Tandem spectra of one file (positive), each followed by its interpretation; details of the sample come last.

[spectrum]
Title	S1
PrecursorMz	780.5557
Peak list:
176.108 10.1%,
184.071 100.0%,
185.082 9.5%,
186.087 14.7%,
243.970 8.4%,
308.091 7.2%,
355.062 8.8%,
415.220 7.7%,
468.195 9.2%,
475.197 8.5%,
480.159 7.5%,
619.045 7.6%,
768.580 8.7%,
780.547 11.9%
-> Tentative composition C44H79NO8P+. It comes off at 8.2 min.

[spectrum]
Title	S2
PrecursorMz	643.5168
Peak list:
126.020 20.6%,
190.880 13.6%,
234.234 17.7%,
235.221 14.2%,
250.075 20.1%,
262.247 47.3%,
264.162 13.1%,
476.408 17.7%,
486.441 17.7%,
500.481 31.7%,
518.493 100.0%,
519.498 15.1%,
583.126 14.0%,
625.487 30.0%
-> Composition C36H72N2O5P+; not identified further. A better scan would help confirm this. It comes off at 8.6 min.

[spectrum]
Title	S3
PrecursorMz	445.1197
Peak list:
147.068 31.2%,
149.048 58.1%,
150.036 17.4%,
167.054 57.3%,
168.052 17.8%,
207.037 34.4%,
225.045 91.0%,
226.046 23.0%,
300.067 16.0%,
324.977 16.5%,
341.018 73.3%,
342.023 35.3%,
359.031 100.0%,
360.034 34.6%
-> Reads as siloxane background ion. Estimated probability 0.95. It comes off at 8.7 min.

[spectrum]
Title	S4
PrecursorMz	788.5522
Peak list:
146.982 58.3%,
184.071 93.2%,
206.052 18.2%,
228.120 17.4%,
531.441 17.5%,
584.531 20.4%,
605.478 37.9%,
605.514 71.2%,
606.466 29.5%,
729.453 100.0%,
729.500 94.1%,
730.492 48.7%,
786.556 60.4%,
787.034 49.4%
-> Tentative composition C44H80NNaO7P+. A better scan would help confirm this. It comes off at 8.7 min.

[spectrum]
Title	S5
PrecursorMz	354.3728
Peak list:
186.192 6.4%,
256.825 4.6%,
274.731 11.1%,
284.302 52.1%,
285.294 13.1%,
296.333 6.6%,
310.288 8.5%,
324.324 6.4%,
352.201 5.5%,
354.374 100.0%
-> Tentative composition C23H48NO+. It comes off at 8.7 min.

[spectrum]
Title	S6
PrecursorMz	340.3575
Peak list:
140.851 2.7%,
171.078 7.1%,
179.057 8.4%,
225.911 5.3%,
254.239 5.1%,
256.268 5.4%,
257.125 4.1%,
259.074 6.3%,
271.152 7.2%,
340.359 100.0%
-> Tentative composition C22H46NO+. A better scan would help confirm this. It comes off at 8.9 min.

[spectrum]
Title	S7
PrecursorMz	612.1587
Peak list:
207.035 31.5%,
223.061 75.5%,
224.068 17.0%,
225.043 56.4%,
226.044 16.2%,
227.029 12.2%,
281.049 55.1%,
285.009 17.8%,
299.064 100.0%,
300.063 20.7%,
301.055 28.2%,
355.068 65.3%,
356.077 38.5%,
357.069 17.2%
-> No formula scored well. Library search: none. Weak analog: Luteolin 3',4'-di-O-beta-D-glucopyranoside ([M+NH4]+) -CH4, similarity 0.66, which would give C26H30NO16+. It comes off at 8.9 min.

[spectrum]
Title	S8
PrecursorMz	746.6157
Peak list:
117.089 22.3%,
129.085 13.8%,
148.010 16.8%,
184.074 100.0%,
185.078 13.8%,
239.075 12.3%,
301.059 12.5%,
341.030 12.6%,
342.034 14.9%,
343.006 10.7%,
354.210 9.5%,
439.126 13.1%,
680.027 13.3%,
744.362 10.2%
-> Ion C41H85N3O6P+, likely [M+NH4]+ of C41H81N2O6P; structure open. It comes off at 9.2 min.

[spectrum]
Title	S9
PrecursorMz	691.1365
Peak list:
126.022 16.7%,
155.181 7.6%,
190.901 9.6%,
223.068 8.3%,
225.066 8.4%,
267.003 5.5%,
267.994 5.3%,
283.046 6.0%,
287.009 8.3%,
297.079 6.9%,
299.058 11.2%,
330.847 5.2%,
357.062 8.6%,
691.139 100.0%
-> No formula scored well. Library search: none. It comes off at 9.3 min.

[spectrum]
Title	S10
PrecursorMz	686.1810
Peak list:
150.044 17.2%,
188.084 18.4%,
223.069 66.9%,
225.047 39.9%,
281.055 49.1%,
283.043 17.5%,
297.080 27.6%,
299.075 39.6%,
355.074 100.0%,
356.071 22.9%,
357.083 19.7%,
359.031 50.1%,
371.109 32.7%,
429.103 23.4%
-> Reads as siloxane background ion. A better scan would help confirm this. Estimated probability 0.93. It comes off at 9.3 min.

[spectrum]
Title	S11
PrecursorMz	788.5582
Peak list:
123.124 11.1%,
127.148 17.8% "C9H19+",
133.104 16.3%,
146.985 100.0% "C4H4O4P+",
169.047 13.2%,
176.082 13.2%,
184.074 31.6% "C5H15NO4P+",
273.224 14.9%,
593.164 13.5%,
605.491 12.9%,
708.979 15.5%,
729.497 42.8%,
730.494 36.7%,
731.499 12.8%
-> A weak lead: PC 38:6, C46H80NO8P, [M+H-H2O]+. Estimated probability 0.58. It comes off at 9.4 min.

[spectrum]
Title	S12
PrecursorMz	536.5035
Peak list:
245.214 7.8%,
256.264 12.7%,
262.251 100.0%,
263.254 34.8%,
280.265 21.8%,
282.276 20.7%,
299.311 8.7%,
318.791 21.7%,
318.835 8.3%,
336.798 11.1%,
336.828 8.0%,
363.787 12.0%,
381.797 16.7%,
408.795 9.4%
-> Tentative composition C34H66NO3+. It comes off at 9.6 min.

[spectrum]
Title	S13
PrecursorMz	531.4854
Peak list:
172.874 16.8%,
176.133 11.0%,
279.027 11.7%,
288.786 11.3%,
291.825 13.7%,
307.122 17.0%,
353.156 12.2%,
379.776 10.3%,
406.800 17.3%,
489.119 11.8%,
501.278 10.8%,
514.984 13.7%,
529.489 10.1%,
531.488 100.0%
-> Composition C32H64N2NaO2+; not identified further. This ion alone may not settle the call. Much of the strong signal is not assigned to this ion. It comes off at 9.7 min.

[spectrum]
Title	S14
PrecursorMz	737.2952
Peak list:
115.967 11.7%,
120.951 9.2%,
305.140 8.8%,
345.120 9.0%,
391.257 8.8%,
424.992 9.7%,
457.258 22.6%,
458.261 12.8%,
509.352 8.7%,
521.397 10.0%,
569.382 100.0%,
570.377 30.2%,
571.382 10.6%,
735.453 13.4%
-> No formula scored well. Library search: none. It comes off at 9.9 min.

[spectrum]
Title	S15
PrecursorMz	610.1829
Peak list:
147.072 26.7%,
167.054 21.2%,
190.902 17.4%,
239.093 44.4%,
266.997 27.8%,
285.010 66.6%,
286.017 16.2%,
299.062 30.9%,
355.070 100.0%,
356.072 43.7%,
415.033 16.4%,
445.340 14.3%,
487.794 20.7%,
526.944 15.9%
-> Reads as siloxane background ion. A better scan would help confirm this. Estimated probability 0.93. It comes off at 10.2 min.

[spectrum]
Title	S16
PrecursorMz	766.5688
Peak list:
101.073 20.0%,
102.077 7.2%,
184.073 100.0% "C5H15NO4P+",
185.074 11.7%,
315.053 6.3%,
320.957 5.8%,
375.058 6.0%,
405.250 7.2%,
432.959 5.6%,
455.841 6.0%,
664.320 10.3%,
665.324 7.4%,
685.460 12.9%,
729.008 4.9%
-> Tentative composition C44H81NO7P+. Estimated probability 0.75. It comes off at 10.3 min.

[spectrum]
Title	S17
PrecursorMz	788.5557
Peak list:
146.981 76.6%,
184.074 20.2% "C5H15NO4P+",
200.948 9.3%,
515.117 9.4%,
583.499 9.3%,
584.510 12.7%,
605.491 24.2%,
606.496 25.0%,
720.460 9.8%,
729.482 100.0% "C43H70O7P+ loss of C3H9N",
730.476 34.0% "C42H69NO7P+ loss of C4H10",
731.500 22.6% "C43H72O7P+ loss of C3H7N",
734.477 9.3%,
788.557 32.1% "C46H79NO7P+ (precursor)"
-> A weak lead: PC O-38:8, C46H78NO7P, [M+H]+. Estimated probability 0.58. It comes off at 12.2 min.

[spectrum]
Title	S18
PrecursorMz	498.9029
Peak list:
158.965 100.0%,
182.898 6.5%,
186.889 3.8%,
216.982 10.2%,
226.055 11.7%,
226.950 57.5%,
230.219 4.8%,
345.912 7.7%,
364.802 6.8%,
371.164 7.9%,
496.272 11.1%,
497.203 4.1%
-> Reads as inorganic or metal-containing ion. A better scan would help confirm this. Estimated probability 0.76. It comes off at 12.2 min.

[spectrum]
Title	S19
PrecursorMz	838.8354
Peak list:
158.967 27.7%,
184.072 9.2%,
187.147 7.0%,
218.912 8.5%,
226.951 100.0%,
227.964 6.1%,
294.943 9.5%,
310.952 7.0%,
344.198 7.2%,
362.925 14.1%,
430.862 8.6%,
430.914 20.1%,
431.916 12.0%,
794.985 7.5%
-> Probably not a sample metabolite as such: salt cluster ion, C9H8O17F12P2Na7+. A better scan would help confirm this. Estimated probability 0.74. It comes off at 12.3 min.

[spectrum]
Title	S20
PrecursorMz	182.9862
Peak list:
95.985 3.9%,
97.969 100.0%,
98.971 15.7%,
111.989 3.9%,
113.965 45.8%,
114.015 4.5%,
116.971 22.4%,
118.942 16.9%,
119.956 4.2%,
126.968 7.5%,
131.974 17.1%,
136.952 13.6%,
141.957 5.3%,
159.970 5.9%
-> Reads as inorganic or metal-containing ion. Estimated probability 0.80. It comes off at 12.5 min.

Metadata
Sample origin: Oculina patagonica
Mass spectrometer: maXis
Study design: Oculina patagonica corals and the pathogens Vibrio mediterranei and Vibrio coralliilyticus were studied alone and together, in petri-dish cultures and in coral experiments at 20 and 28 °C. Corals were uninfected, infected, or exposed to vibrios enclosed in dialysis membranes. The aim was to see how Vibrio competition changes coral metabolomes.
Setting: 28 °C
Material: coral tissue
Method: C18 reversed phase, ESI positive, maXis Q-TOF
Treatment: vibrio coculture in membrane
Title: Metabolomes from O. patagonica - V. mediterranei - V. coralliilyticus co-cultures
